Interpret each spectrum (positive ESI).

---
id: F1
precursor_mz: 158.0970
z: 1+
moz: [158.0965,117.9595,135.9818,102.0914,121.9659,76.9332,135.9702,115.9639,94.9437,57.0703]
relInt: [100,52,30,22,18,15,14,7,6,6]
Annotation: Reads as inorganic or metal-containing ion. This scan alone may not settle the call. Retention 539 s.

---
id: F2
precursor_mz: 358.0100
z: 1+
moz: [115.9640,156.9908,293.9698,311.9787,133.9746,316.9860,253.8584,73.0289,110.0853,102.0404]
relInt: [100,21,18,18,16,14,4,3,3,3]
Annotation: Reads as inorganic or metal-containing ion. Retention 584 s.

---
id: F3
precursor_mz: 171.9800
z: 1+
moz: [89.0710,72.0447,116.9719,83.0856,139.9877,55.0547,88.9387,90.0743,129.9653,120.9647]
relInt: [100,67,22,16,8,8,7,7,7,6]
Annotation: Not annotated. Retention 588 s.

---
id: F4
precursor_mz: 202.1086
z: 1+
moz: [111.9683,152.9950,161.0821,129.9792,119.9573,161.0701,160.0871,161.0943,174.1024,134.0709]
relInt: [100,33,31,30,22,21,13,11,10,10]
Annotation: Best ion formula, uncertain: C10H12N5+. The call may need more than this one scan. Retention 561 s.

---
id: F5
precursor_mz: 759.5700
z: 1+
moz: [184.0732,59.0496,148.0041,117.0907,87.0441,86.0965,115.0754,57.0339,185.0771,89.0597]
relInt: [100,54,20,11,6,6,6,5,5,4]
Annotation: Likely the lipid PC 34:2 (C42H80NO8P, [M+H]+). The selected precursor is its M+1 isotope peak. Retention 558 s.

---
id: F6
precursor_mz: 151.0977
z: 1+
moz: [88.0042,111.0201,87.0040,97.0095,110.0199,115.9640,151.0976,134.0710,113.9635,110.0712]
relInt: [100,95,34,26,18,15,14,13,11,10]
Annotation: Best ion formula, uncertain: C7H11N4+. Much of the strong signal is not assigned to this ion. Retention 709 s.

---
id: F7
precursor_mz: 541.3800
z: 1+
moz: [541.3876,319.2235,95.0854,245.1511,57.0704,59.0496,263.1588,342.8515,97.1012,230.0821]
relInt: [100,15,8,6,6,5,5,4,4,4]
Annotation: Fragments with one fitting formula: 97.1012 C7H13+, 95.0854 C7H11+, 59.0496 C3H7O+, 57.0704 C4H9+. Retention 508 s.

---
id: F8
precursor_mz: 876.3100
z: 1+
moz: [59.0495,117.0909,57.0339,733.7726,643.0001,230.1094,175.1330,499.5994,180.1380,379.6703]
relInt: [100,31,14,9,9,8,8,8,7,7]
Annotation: Fragments with one fitting formula: 117.0909 C6H13O2+, 59.0495 C3H7O+, 57.0339 C3H5O+. Retention 586 s.

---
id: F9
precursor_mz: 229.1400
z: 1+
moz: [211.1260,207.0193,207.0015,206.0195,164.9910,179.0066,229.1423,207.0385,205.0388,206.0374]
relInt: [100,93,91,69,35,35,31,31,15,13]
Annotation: Not annotated. Retention 706 s.

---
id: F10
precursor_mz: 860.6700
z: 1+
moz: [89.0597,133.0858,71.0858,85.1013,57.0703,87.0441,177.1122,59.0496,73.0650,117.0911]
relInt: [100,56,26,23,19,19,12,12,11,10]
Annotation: Tentatively CCCCCCCCCCCCCCCCCCOCCOCCOCCOCCOCCOCCOCCOCCOCCOCCOCCOCCOCCO or a related isomer (C44H90O14, [M+NH4]+). Likely class: Organooxygen compounds. Retention 544 s.
Peak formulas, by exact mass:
177.1122 C8H17O4+
133.0858 C6H13O3+
117.0911 C6H13O2+
89.0597 C4H9O2+
87.0441 C4H7O2+
85.1013 C6H13+
73.0650 C4H9O+
71.0858 C5H11+
59.0496 C3H7O+
57.0703 C4H9+
Possible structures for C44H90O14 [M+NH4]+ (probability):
CCCCCCCCCCCCCCCCCCOCCOCCOCCOCCOCCOCCOCCOCCOCCOCCOCCOCCOCCO, p=0.57
something else, p=0.43

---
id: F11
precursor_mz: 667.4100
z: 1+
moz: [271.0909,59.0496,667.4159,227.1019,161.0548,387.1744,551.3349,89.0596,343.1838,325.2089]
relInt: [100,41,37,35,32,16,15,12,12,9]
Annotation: Fragments with one fitting formula: 89.0596 C4H9O2+, 59.0496 C3H7O+. Retention 535 s.

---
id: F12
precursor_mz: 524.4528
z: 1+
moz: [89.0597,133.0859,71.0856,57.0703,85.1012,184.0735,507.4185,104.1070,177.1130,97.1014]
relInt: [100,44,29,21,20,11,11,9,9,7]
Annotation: Tentatively CCCCCCCCCCCCCCCCOCCOCCOCCOCCOCCOCCO or a related isomer (C28H58O7, [M+NH4]+). Likely class: Organooxygen compounds. Retention 518 s.
Peak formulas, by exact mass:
97.1014 C7H13+
85.1012 C6H13+
71.0856 C5H11+
57.0703 C4H9+
Possible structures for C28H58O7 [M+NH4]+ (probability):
CCCCCCCCCCCCCCCCOCCOCCOCCOCCOCCOCCO, p=0.64
something else, p=0.36

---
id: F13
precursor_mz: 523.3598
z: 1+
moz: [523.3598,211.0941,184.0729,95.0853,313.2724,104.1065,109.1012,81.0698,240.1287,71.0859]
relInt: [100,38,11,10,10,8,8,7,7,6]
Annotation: Best ion formula, uncertain: C28H52NaO7+. Retention 504 s.
Peak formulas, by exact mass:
523.3598 C28H52NaO7+ (precursor)
211.0941 C9H16NaO4+
184.0729 C9H12O4+•
109.1012 C8H13+
95.0853 C7H11+
81.0698 C6H9+
71.0859 C5H11+

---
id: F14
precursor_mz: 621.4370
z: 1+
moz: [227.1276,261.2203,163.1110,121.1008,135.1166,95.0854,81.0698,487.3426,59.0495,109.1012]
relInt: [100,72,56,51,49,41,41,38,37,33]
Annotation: Fragments with one fitting formula: 135.1166 C10H15+, 121.1008 C9H13+, 109.1012 C8H13+, 95.0854 C7H11+, 81.0698 C6H9+, 59.0495 C3H7O+. Retention 518 s.

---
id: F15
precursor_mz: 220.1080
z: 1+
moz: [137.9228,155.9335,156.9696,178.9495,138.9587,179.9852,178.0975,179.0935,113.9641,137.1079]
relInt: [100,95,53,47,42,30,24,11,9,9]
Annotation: Mass differences fit C2H2O to 178.0975. Fragments with one fitting formula: 137.1079 C8H13N2+. Retention 567 s.

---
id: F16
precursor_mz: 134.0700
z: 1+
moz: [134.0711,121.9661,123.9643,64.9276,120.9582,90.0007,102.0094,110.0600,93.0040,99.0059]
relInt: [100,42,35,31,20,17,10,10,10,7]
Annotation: No annotation. Retention 707 s.

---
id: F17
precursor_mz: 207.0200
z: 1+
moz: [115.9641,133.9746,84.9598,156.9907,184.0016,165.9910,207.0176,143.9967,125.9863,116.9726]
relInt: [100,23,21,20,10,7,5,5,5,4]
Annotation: Reads as inorganic or metal-containing ion. Retention 499 s.

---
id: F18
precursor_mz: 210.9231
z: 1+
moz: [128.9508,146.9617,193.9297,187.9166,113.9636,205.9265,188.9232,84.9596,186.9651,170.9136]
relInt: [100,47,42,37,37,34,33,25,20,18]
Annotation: Reads as inorganic or metal-containing ion. Retention 747 s.

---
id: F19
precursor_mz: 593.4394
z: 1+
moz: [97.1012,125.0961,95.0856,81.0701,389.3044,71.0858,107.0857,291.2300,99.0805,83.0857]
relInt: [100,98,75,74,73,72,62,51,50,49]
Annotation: Ranked ion formulas (unconfirmed): C35H61O7+ 0.58. If right, neutral C35H60O7, [M+H]+. If C35H61O7+: peaks explained: 389.3044 C25H41O3+, 125.0961 C8H13O+, 107.0857 C8H11+, 99.0805 C6H11O+, 97.1012 C7H13+, 95.0856 C7H11+, 83.0857 C6H11+, 81.0701 C6H9+, 71.0858 C5H11+. Retention 526 s.

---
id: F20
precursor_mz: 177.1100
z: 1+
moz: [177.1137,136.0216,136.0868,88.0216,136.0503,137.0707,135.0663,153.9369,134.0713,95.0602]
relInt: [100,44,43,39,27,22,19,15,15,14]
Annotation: Fragments with one fitting formula: 95.0602 C5H7N2+. Retention 554 s.

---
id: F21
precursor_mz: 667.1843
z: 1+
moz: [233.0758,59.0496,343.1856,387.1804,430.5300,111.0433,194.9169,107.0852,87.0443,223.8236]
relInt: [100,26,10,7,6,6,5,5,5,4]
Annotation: Fragments with one fitting formula: 107.0852 C8H11+, 59.0496 C3H7O+. Retention 532 s.

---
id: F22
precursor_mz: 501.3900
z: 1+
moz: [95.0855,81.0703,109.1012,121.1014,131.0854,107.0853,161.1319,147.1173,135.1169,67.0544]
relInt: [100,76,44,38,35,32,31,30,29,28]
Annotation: Fragments with one fitting formula: 161.1319 C12H17+, 147.1173 C11H15+, 135.1169 C10H15+, 131.0854 C10H11+, 121.1014 C9H13+, 109.1012 C8H13+, 107.0853 C8H11+, 95.0855 C7H11+, 81.0703 C6H9+, 67.0544 C5H7+. Ranked ion formulas (unconfirmed): C27H53N2O6+ 0.11. Retention 519 s.

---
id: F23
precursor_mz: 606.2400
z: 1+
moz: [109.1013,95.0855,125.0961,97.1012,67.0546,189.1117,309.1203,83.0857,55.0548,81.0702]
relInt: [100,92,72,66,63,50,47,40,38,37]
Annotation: Fragments with one fitting formula: 125.0961 C8H13O+, 109.1013 C8H13+, 97.1012 C7H13+, 95.0855 C7H11+, 83.0857 C6H11+, 81.0702 C6H9+, 67.0546 C5H7+, 55.0548 C4H7+. Ranked ion formulas (unconfirmed): C26H40NO15+ 0.29. Retention 532 s.

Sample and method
Organism or sample type: Mus musculus
Instrument: Q Exactive
Sample metadata: strain: C57BL/6N; extract: methanol-water (4:1); material: serum; treatment: sleep deprivation; method: C18 reverse phase, positive mode, Q Exactive
Study: ONR Primary - plasma
MassIVE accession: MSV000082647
